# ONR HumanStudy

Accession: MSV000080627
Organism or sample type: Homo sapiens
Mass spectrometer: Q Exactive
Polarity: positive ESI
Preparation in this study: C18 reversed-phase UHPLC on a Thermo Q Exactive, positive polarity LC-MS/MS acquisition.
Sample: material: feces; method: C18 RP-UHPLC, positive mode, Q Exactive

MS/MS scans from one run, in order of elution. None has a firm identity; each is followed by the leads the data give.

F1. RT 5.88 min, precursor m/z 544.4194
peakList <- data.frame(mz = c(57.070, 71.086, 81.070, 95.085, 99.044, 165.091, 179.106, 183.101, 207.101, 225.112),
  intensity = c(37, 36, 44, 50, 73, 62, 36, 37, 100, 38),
  ion = c("C4H9+", "C5H11+", "C6H9+", "C7H11+", "C5H7O2+", "C10H13O2+", "C11H15O2+", "C10H15O3+", "C12H15O3+", "C12H17O4+"))
Best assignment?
Tentative composition C30H58NO7+. Estimated probability 0.85.

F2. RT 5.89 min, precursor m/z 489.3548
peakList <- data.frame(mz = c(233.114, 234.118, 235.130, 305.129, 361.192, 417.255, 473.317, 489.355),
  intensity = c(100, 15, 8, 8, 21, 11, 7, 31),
  ion = c("C12H18NaO3+", NA, "C12H20NaO3+", NA, NA, NA, NA, "C28H50NaO5+ (precursor)"))
Best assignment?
C28H50NaO5+; most likely C28H50O5 as [M+Na]+. No structure assigned. Estimated probability 0.89.

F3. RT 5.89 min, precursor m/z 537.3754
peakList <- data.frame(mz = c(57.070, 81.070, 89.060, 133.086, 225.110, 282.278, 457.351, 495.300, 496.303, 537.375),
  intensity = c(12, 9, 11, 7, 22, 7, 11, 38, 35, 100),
  ion = c("C4H9+", "C6H9+", NA, NA, "C10H18NaO4+", NA, NA, NA, NA, "C29H54NaO7+ (precursor)"))
What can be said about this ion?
Tentative composition C29H54NaO7+. A better scan would help confirm this. Estimated probability 0.90.

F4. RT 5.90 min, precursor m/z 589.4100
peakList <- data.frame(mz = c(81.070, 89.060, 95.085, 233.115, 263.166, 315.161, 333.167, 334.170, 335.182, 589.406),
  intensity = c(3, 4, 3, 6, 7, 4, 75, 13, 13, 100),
  ion = c("C6H9+", NA, "C7H11+", "C12H18NaO3+", "C16H23O3+", "C19H23O4+", "C17H26NaO5+", NA, "C17H28NaO5+", "C33H58NaO7+ (precursor)"))
Best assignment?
Tentative composition C33H58NaO7+. A better scan would help confirm this. Estimated probability 0.62.

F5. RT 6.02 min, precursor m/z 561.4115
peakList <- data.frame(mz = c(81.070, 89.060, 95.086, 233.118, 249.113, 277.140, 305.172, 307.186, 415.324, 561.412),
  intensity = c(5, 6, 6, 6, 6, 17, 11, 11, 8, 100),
  ion = c("C6H9+", NA, "C7H11+", "C14H17O3+", "C14H17O4+", "C14H22NaO4+", "C16H26NaO4+", "C16H28NaO4+", NA, "C32H58NaO6+ (precursor)"))
Identity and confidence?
C32H58NaO6+; most likely C32H58O6 as [M+Na]+. No structure assigned. Another ion of the same compound would help confirm this. Estimated probability 0.77.

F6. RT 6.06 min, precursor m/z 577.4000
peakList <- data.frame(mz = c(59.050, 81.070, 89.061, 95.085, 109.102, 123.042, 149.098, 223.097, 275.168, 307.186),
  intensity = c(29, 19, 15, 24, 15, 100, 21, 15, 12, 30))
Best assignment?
Low-mass fragments fit 109.102 C8H13+, 95.085 C7H11+, 89.061 C4H9O2+, 81.070 C6H9+, 59.050 C3H7O+.

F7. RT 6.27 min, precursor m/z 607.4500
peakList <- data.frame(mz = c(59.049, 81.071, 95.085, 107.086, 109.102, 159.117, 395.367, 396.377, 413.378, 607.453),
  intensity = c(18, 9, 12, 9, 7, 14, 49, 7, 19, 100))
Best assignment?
Low-mass fragments fit 159.117 C12H15+, 109.102 C8H13+, 107.086 C8H11+, 95.085 C7H11+, 81.071 C6H9+, 59.049 C3H7O+.

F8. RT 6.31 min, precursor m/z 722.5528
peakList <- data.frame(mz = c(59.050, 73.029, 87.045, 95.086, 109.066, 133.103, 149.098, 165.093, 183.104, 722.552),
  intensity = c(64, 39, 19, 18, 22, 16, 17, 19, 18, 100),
  ion = c("C3H7O+", "C3H5O2+", "C4H7O2+", "C7H11+", "C7H9O+", NA, NA, NA, NA, "C42H76NO8+ (precursor)"))
Identity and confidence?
Tentative composition C42H76NO8+.

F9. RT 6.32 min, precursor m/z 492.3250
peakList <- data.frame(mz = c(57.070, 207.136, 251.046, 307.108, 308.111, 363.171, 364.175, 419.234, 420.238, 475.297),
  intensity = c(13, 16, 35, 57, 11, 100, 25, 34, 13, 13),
  ion = c("C4H9+", NA, "C12H12O4P+", "C16H20O4P+", NA, "C20H28O4P+", NA, "C24H36O4P+ (loss of C4H11N)", NA, "C28H44O4P+ (loss of NH3)"))
What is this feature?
Tentative composition C28H47NO4P+. Another ion of the same compound would help confirm this. Estimated probability 0.61.

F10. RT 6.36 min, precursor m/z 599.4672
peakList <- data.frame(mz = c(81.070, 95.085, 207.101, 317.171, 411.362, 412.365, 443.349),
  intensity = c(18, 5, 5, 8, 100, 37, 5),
  ion = c("C6H9+", "C7H11+", "C12H15O3+", NA, "C29H47O+", NA, "C29H47O3+"))
Annotation?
C38H63O5+; most likely C38H62O5 as [M+H]+. No structure assigned. Likely class: Steroids and steroid derivatives. Estimated probability 0.77.
Structure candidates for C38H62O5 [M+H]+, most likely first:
- CCC(CCC(C)C1CCC2C3C(=O)C=C4CC(OC(=O)CCCCCCCC(=O)O)CCC4(C)C3CCC12C)C(C)C (in silico) (0.13)
- CCCCCCCCCCCCC=CC12C(=O)OC3(C)OC4(C)OC(=O)C(=CC1CCCCCCCCCCCC)C4C32 (0.06)
- other (0.81)

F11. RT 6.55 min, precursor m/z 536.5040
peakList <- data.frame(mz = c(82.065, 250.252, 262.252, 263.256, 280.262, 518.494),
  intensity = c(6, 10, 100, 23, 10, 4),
  ion = c("C5H8N+", "C17H32N+", "C18H32N+", NA, "C18H34NO+", "C34H64NO2+ (loss of H2O)"))
Best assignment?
Tentatively the lipid Cer 34:2;O2 (C34H65NO3, [M+H]+). Estimated probability 0.54.

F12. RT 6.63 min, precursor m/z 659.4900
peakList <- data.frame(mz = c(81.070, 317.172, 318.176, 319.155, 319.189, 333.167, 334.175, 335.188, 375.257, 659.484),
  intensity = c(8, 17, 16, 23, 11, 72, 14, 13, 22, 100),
  ion = c("C6H9+", "C17H26NaO4+", NA, "C18H23O5+", NA, "C17H26NaO5+", NA, "C19H27O5+", NA, "C38H68NaO7+ (precursor)"))
Annotation?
C38H68NaO7+; most likely C38H68O7 as [M+Na]+. No structure assigned. Another ion of the same compound would help confirm this. Estimated probability 0.72.

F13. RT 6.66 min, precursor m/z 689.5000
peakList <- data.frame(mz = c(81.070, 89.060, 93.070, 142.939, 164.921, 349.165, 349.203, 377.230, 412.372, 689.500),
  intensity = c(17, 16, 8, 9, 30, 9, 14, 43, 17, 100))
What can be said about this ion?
Low-mass fragments fit 93.070 C7H9+, 89.060 C4H9O2+, 81.070 C6H9+.

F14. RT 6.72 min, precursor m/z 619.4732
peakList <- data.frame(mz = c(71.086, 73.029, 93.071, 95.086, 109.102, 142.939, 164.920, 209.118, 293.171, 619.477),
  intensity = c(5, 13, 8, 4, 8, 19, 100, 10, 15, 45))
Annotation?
Low-mass fragments fit 109.102 C8H13+, 93.071 C7H9+, 73.029 C3H5O2+.

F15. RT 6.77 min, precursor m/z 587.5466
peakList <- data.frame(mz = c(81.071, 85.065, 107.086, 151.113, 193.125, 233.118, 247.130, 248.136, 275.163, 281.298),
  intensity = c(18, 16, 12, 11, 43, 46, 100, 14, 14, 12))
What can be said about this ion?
The ion is C36H72N2NaO2+. Another ion of the same compound would help confirm this.

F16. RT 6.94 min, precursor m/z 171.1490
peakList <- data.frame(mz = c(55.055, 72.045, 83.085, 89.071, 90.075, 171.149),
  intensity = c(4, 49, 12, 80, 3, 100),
  ion = c("C4H7+", "C3H6NO+ (loss of C6H13N)", "C6H11+ (loss of C3H8N2O)", "C3H9N2O+ (loss of C6H10)", NA, "C9H19N2O+ (precursor)"))
What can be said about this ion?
C9H19N2O+; most likely C9H18N2O as [M+H]+. No structure assigned. Estimated probability 0.89.
Structure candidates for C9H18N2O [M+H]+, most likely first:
- 3-Cyclohexyl-1,1-dimethylurea, CN(C)C(=O)NC1CCCCC1 (0.28)
- other (0.72)

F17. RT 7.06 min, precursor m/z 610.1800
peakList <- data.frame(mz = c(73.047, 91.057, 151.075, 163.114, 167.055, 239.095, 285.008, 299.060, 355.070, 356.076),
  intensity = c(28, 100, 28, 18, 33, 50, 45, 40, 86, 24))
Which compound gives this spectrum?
Reads as siloxane background ion. Estimated probability 0.95.

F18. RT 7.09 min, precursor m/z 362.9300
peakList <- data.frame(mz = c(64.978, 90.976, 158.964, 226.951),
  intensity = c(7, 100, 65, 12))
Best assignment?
Likely salt cluster ion: C2H9O10SNa6+. Estimated probability 0.97.

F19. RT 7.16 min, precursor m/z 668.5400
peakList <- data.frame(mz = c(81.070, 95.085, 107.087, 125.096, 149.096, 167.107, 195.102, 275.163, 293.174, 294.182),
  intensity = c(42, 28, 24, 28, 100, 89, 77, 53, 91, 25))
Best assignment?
Low-mass fragments fit 107.087 C8H11+, 95.085 C7H11+, 81.070 C6H9+.

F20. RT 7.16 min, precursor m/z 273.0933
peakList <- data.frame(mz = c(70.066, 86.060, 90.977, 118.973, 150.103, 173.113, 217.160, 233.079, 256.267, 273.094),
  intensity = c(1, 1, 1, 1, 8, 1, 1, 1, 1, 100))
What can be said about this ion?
Low-mass fragments fit 70.066 C4H8N+.

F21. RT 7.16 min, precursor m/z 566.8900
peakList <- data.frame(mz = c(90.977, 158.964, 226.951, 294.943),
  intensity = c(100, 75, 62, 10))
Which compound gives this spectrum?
Reads as inorganic or metal-containing ion. Estimated probability 0.80.

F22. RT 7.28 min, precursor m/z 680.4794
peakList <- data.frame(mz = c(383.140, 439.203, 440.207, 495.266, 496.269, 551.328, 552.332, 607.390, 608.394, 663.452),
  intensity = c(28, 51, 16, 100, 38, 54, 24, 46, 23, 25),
  ion = c("C22H24O4P+", "C26H32O4P+", NA, "C30H40O4P+", NA, "C34H48O4P+", NA, "C38H56O4P+ (loss of C4H11N)", NA, "C42H64O4P+ (loss of NH3)"))
What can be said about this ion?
Likely Tris(2,4-di-tert-butylphenyl)phosphate, CC(C)(C)c1ccc(OP(=O)(Oc2ccc(C(C)(C)C)cc2C(C)(C)C)Oc2ccc(C(C)(C)C)cc2C(C)(C)C)c(C(C)(C)C)c1 (C42H63O4P, [M+NH4]+). Likely class: Organic phosphoric acids and derivatives. Estimated probability 0.86.
Structure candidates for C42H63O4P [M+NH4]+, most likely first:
- Tris(2,4-di-tert-butylphenyl)phosphate, CC(C)(C)c1ccc(OP(=O)(Oc2ccc(C(C)(C)C)cc2C(C)(C)C)Oc2ccc(C(C)(C)C)cc2C(C)(C)C)c(C(C)(C)C)c1 (0.86)
- other (0.14)

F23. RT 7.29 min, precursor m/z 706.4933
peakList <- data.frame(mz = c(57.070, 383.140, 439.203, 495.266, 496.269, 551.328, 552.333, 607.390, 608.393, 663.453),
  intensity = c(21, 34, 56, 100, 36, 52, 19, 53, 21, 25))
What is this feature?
Low-mass fragments fit 57.070 C4H9+.

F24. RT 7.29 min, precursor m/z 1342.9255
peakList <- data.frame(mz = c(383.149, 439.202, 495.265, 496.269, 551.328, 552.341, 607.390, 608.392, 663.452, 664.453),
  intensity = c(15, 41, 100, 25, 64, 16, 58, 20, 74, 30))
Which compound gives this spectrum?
The ion is C84H130NO8P2+. Another ion of the same compound would help confirm this. Some main peaks are unassigned, so the spectrum may be mixed.

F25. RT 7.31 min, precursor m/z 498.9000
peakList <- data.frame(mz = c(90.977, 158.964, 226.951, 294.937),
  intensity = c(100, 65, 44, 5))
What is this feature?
Likely salt cluster ion: C7H3O10F6Na6+. Estimated probability 0.96.

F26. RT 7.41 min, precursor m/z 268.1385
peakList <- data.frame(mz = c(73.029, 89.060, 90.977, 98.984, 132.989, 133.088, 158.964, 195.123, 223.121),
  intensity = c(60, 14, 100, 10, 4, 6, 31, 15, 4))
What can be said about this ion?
Low-mass fragments fit 89.060 C4H9O2+, 73.029 C3H5O2+.

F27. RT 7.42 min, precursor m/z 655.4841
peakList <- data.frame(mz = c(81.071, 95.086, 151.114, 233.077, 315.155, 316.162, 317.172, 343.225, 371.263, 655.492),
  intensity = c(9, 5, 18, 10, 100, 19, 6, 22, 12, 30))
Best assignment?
Low-mass fragments fit 95.086 C7H11+, 81.071 C6H9+.

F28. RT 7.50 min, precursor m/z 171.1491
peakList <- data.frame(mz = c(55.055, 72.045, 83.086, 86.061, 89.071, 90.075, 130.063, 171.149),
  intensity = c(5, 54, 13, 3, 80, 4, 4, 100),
  ion = c("C4H7+", "C3H6NO+ (loss of C6H13N)", "C6H11+ (loss of C3H8N2O)", "C4H8NO+ (loss of C5H11N)", "C3H9N2O+ (loss of C6H10)", NA, NA, "C9H19N2O+ (precursor)"))
What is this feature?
C9H19N2O+; most likely C9H18N2O as [M+H]+. No structure assigned. Estimated probability 0.90.
Structure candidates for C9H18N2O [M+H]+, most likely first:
- 3-Cyclohexyl-1,1-dimethylurea, CN(C)C(=O)NC1CCCCC1 (0.28)
- other (0.72)

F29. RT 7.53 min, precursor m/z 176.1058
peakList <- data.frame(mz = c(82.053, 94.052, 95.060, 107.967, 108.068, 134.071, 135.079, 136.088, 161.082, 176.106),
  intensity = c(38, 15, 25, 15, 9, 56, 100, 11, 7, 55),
  ion = c(NA, NA, NA, NA, NA, NA, "C9H11O+ (loss of C2H3N)", NA, NA, "C11H14NO+ (precursor)"))
Annotation?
Tentative composition C11H14NO+. A better scan would help confirm this. Estimated probability 0.84.

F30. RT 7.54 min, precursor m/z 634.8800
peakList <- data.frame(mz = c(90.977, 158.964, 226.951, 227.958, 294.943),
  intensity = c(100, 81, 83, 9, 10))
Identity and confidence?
Reads as inorganic or metal-containing ion. Estimated probability 0.80.
